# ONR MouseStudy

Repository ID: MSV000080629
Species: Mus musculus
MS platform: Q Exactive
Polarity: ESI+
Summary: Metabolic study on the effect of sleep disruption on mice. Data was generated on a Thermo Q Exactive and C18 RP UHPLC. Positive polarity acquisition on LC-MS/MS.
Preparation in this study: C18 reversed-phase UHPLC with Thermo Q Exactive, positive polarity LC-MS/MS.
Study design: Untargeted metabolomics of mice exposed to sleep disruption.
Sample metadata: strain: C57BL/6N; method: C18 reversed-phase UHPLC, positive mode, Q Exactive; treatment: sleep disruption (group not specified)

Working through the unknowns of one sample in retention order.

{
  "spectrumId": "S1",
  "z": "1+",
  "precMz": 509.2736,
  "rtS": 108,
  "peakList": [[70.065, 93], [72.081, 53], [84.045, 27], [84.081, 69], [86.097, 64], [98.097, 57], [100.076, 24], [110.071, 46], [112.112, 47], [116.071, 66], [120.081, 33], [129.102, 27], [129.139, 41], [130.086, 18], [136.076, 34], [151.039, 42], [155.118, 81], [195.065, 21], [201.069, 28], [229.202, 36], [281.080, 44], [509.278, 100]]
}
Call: By mass alone: 155.118 C8H15N2O+, 116.071 C5H10NO2+, 86.097 C5H12N+, 84.081 C5H10N+, 70.065 C4H8N+. Commonly read as 86.097 (leucine or isoleucine immonium), 84.081 (lysine or pipecolate immonium), 70.065 (proline immonium), though other structures fit. No formula scored well. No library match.

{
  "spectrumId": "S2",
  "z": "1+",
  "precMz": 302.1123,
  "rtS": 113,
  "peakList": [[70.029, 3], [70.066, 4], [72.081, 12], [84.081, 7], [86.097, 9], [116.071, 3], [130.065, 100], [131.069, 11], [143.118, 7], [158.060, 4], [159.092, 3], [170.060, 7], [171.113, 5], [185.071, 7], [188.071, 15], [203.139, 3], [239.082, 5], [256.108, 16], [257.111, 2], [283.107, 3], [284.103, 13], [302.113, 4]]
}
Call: Neutral losses: H2O to 284.103, CH2O2 to 256.108. By mass alone: 143.118 C7H15N2O+, 130.065 C9H8N+, 86.097 C5H12N+, 84.081 C5H10N+, 72.081 C4H10N+. Commonly read as 130.065 (indole methylene), though other structures fit. Tentative formulas, best first: C15H16N3O4+ (score 0.86, explains 91%). Top candidate: [M+H]+ of C15H15N3O4. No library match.

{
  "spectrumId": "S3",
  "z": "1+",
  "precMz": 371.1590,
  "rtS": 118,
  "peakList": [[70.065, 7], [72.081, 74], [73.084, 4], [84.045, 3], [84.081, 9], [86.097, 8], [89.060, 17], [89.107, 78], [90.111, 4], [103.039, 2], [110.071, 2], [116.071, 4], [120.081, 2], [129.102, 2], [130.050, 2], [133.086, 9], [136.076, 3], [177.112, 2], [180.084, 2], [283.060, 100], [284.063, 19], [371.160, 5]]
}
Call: Ion formula probably C20H23N2O5+. (p = 0.63)

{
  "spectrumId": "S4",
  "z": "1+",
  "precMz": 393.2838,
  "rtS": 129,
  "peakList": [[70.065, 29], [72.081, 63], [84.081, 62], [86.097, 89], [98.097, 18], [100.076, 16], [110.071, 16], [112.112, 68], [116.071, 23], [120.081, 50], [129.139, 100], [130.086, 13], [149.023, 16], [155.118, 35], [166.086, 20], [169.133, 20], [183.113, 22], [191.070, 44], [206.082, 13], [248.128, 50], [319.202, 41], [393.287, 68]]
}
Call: Likely formula C21H36N4O3 ([M+H]+, ion C21H37N4O3+). A better scan would help confirm this. (p = 0.79).
Candidates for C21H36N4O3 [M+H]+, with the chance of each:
COc1ccc(C=CC(=O)NCCCNCCCCNCCCN)cc1OC (in silico): 0.11
none of these: 0.89

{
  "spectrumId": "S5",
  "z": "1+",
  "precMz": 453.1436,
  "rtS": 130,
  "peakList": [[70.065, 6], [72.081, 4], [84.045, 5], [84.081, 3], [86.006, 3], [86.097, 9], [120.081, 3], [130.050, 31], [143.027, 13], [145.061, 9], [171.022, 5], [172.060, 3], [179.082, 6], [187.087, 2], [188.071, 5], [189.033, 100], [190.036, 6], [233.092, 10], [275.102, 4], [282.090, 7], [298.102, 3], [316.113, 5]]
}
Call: Likely formula C19H24N4O7S ([M+H]+, ion C19H25N4O7S+). (p = 0.73).
Candidates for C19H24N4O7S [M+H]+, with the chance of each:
CC(=O)NC(CCC(=O)NC(CSC=Nc1ccccc1)C(=O)NCC(=O)O)C(=O)O (in silico): 0.18
none of these: 0.82

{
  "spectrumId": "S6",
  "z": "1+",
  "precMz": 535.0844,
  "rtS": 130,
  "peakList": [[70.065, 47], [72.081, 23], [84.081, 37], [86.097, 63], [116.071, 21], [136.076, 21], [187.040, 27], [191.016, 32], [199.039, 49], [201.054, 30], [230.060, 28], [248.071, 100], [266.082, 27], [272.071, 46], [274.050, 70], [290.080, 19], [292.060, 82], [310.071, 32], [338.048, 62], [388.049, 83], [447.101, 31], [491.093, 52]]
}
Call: By mass alone: 136.076 C8H10NO+, 86.097 C5H12N+, 84.081 C5H10N+, 72.081 C4H10N+, 70.065 C4H8N+. Commonly read as 136.076 (tyrosine immonium), 86.097 (leucine or isoleucine immonium), 84.081 (lysine or pipecolate immonium), though other structures fit. No formula scored well. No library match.

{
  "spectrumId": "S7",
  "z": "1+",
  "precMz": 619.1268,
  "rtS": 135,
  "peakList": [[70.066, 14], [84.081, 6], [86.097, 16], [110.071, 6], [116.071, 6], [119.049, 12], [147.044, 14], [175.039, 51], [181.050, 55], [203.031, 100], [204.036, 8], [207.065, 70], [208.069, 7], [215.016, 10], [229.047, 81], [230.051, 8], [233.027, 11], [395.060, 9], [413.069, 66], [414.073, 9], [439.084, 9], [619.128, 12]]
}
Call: By mass alone: 116.071 C5H10NO2+, 86.097 C5H12N+, 84.081 C5H10N+, 70.066 C4H8N+. Commonly read as 86.097 (leucine or isoleucine immonium), though other structures fit. No formula scored well. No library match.

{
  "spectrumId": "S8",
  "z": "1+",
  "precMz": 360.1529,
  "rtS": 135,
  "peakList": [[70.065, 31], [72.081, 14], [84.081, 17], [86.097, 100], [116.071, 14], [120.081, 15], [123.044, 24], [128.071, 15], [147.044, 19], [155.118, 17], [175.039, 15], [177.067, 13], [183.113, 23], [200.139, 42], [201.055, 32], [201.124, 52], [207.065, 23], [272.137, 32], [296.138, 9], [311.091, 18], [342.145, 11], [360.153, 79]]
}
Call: By mass alone: 155.118 C8H15N2O+, 120.081 C8H10N+, 86.097 C5H12N+, 84.081 C5H10N+, 70.065 C4H8N+. Commonly read as 120.081 (phenylalanine immonium), 86.097 (leucine or isoleucine immonium), 84.081 (lysine or pipecolate immonium), though other structures fit. No formula scored well. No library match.

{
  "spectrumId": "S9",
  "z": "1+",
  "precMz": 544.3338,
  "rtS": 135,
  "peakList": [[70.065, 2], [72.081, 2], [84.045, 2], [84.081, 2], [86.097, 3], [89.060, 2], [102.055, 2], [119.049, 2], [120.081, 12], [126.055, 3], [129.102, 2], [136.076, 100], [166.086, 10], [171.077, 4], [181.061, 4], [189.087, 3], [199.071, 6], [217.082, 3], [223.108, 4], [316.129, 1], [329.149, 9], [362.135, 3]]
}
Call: Ion formula probably C24H50NO12+. A better scan would help confirm this. (p = 0.72)

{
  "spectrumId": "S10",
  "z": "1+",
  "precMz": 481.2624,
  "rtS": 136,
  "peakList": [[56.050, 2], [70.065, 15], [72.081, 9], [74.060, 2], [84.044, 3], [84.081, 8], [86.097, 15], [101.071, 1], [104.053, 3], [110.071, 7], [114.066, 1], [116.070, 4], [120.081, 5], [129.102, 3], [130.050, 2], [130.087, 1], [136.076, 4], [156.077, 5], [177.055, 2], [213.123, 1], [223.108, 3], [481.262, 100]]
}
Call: By mass alone: 120.081 C8H10N+, 86.097 C5H12N+, 84.081 C5H10N+, 72.081 C4H10N+, 70.065 C4H8N+. Commonly read as 120.081 (phenylalanine immonium), 86.097 (leucine or isoleucine immonium), 84.081 (lysine or pipecolate immonium), though other structures fit. No formula scored well. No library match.

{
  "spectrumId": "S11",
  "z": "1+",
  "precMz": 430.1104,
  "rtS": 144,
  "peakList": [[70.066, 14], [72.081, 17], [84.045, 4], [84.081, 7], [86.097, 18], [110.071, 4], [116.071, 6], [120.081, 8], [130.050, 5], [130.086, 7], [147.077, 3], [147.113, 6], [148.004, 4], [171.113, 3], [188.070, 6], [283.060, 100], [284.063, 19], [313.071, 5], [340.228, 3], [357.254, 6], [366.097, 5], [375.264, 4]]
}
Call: By mass alone: 120.081 C8H10N+, 86.097 C5H12N+, 84.081 C5H10N+, 72.081 C4H10N+, 70.066 C4H8N+. Commonly read as 86.097 (leucine or isoleucine immonium), though other structures fit. No formula scored well. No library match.

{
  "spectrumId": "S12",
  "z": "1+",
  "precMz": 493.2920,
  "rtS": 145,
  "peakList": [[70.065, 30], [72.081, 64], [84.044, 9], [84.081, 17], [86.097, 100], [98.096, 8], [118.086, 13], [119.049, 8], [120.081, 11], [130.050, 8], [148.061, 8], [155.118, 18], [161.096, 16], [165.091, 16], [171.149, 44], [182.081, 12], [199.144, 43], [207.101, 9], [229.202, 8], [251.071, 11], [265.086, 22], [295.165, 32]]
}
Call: By mass alone: 118.086 C5H12NO2+, 86.097 C5H12N+, 84.081 C5H10N+, 72.081 C4H10N+, 70.065 C4H8N+. Commonly read as 86.097 (leucine or isoleucine immonium), 84.081 (lysine or pipecolate immonium), 70.065 (proline immonium), though other structures fit. Tentative formulas, best first: C26H41N2O7+ (score 0.12, explains 100%). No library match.

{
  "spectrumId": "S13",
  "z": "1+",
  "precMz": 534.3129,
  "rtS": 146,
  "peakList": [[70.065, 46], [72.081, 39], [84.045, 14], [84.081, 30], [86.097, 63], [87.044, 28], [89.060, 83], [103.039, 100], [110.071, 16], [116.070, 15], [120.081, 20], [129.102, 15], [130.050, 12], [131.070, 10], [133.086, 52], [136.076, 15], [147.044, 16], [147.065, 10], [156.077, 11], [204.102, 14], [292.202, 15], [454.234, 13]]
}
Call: Ion formula probably C22H48NO13+. (p = 0.54)

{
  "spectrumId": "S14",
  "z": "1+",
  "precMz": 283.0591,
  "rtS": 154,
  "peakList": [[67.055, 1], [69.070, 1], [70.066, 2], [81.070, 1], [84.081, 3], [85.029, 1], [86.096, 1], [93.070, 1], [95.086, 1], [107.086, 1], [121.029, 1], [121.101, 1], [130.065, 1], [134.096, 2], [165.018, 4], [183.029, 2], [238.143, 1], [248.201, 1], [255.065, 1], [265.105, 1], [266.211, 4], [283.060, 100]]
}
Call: Neutral losses: CO to 255.065. By mass alone: 134.096 C9H12N+, 95.086 C7H11+, 84.081 C5H10N+, 81.070 C6H9+, 70.066 C4H8N+. Commonly read as 84.081 (lysine or pipecolate immonium), 70.066 (proline immonium), though other structures fit. No formula scored well. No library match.

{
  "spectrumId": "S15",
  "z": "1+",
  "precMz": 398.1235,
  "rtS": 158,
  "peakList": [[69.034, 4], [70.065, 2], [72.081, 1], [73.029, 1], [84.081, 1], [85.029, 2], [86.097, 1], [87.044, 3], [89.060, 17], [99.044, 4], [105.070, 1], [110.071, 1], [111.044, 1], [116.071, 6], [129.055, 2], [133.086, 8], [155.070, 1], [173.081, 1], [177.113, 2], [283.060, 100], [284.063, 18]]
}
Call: By mass alone: 116.071 C5H10NO2+, 89.060 C4H9O2+. Commonly read as 89.060 (polyethylene glycol unit), though other structures fit. No formula scored well. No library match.

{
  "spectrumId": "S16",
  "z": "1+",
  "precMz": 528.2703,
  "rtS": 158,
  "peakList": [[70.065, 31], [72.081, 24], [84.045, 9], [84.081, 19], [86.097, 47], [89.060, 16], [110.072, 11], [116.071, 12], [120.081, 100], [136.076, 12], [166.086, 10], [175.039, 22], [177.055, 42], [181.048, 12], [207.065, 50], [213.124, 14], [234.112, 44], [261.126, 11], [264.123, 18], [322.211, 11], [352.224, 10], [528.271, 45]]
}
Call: Ion formula probably C28H38N3O7+. (p = 0.69).
Candidates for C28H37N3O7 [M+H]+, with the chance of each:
COc1cc(C=CC(=O)NCCCNCCCCNC(=O)C=Cc2cc(OC)c(O)c(OC)c2)ccc1O: 0.06
COc1cc(C=CC(=O)NCCCN(CCCCN)C(=O)C=Cc2cc(OC)c(O)c(OC)c2)ccc1O: 0.04
COc1cc(C=CC(=O)NCCCCN(CCCN)C(=O)C=Cc2cc(OC)c(O)c(OC)c2)ccc1O: 0.03
COc1cc(C=CC(=O)NCCCCNCCCNC(=O)C=Cc2cc(OC)c(O)c(OC)c2)ccc1O: 0.03
none of these: 0.84

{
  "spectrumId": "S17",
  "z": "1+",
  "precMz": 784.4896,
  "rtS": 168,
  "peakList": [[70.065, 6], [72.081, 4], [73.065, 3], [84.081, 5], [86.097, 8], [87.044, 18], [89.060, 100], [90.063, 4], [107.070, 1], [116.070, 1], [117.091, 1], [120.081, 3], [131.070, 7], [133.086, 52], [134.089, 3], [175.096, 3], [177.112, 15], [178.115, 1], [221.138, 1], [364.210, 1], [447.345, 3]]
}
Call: Likely HO-PEG17-OH, OCCOCCOCCOCCOCCOCCOCCOCCOCCOCCOCCOCCOCCOCCOCCOCCOCCO (C34H70O18, [M+NH4]+). Class: Organooxygen compounds. (p = 0.86).
Candidates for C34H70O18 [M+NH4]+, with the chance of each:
HO-PEG17-OH, OCCOCCOCCOCCOCCOCCOCCOCCOCCOCCOCCOCCOCCOCCOCCOCCOCCO: 0.86
none of these: 0.14

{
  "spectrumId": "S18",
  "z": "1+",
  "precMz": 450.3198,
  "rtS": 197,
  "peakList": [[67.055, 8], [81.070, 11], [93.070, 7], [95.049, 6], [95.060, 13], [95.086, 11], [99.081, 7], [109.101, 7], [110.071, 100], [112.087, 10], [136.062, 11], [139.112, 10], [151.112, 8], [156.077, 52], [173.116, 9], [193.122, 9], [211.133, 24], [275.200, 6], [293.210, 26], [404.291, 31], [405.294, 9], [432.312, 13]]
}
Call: By mass alone: 151.112 C10H15O+, 139.112 C9H15O+, 95.086 C7H11+, 95.060 C5H7N2+, 81.070 C6H9+. No formula scored well. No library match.

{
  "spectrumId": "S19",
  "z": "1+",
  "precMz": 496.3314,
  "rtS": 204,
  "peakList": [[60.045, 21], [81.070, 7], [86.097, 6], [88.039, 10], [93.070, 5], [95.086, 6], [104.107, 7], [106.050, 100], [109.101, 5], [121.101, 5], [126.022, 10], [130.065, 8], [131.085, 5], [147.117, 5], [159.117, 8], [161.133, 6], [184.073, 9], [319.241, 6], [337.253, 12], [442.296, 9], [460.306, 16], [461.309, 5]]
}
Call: By mass alone: 159.117 C12H15+, 130.065 C9H8N+, 106.050 C3H8NO3+, 88.039 C3H6NO2+, 60.045 C2H6NO+. No formula scored well. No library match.

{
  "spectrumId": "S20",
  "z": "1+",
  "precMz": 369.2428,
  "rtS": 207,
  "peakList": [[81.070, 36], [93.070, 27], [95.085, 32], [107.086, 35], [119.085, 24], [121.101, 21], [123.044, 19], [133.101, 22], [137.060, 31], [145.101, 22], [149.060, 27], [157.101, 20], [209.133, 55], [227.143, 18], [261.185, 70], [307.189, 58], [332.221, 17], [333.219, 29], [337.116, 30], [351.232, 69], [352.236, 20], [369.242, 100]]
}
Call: Neutral losses: H2O to 351.232. By mass alone: 119.085 C9H11+, 107.086 C8H11+, 95.085 C7H11+, 93.070 C7H9+, 81.070 C6H9+. No formula scored well. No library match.

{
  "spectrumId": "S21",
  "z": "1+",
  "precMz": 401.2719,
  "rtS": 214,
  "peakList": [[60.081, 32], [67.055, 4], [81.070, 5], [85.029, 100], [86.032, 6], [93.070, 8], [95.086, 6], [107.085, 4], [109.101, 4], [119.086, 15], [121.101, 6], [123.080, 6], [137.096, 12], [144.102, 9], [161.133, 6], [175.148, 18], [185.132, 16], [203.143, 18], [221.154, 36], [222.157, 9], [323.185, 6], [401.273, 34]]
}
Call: By mass alone: 119.086 C9H11+, 95.086 C7H11+, 93.070 C7H9+, 85.029 C4H5O2+, 60.081 C3H10N+. Commonly read as 85.029 (the acylcarnitine marker), though other structures fit. No formula scored well. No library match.

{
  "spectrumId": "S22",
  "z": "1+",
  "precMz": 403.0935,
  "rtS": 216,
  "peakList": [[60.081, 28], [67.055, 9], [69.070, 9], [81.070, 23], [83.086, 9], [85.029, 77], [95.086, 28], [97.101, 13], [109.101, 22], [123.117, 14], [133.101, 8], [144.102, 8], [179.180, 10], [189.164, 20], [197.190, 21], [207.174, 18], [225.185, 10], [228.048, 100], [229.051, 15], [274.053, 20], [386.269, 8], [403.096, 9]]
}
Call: Neutral losses: C5H7NO3 to 274.053. By mass alone: 109.101 C8H13+, 95.086 C7H11+, 85.029 C4H5O2+, 81.070 C6H9+, 60.081 C3H10N+. Commonly read as 85.029 (the acylcarnitine marker), though other structures fit. Tentative formulas, best first: C12H24N2O9PS+ (score 0.09, explains 80%). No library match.
